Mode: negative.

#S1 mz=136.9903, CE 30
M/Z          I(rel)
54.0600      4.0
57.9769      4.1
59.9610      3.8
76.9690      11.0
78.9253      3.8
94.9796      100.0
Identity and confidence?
Reads as inorganic or metal-containing ion. This scan alone may not settle the call. (p = 0.61). Retention 17.8 min.

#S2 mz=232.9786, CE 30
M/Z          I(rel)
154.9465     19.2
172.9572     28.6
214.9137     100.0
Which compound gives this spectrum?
Reads as inorganic or metal-containing ion. (p = 0.80) The spectrum may be mixed. Retention 17.9 min.

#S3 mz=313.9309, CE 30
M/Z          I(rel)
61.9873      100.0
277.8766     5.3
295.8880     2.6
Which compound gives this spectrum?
Reads as inorganic or metal-containing ion. (p = 0.80). Retention 17.9 min.

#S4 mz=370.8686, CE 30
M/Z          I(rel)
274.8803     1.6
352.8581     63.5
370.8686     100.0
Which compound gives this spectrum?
Reads as inorganic or metal-containing ion. This scan alone may not settle the call. (p = 0.78). Retention 17.9 min.

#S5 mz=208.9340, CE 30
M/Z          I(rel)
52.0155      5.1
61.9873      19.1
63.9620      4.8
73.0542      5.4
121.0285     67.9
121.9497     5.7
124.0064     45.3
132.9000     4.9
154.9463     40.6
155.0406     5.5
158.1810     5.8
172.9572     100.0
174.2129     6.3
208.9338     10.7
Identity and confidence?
Reads as metal adduct ion. (p = 0.69). Retention 17.9 min.

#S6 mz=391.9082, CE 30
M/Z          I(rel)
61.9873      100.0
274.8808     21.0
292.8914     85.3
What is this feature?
Reads as inorganic or metal-containing ion. (p = 0.80). Retention 17.9 min.

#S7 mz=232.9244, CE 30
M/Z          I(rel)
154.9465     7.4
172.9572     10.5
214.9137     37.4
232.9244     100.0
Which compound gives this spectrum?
Reads as inorganic or metal-containing ion. (p = 0.80). Retention 17.9 min.

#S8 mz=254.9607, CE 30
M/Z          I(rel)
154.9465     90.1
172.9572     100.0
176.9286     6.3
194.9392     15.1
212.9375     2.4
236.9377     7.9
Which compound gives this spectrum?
Reads as inorganic or metal-containing ion. (p = 0.80) The spectrum may be mixed. Retention 17.9 min.

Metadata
Sample origin: Mus musculus
Mass spectrometer: Thermo Q Exactive HF-X Orbitrap
Genotype: hepatic Pptc7 knockout
Method: HILIC negative mode
Treatment: fasting 18 h
Extract: acetonitrile/methanol/water 4/4/2
Material: Liver
Sample metadata: chromatography: HILIC; Merck ZIC-HILIC (2.1x100 mm, 3.5 μm)
Title: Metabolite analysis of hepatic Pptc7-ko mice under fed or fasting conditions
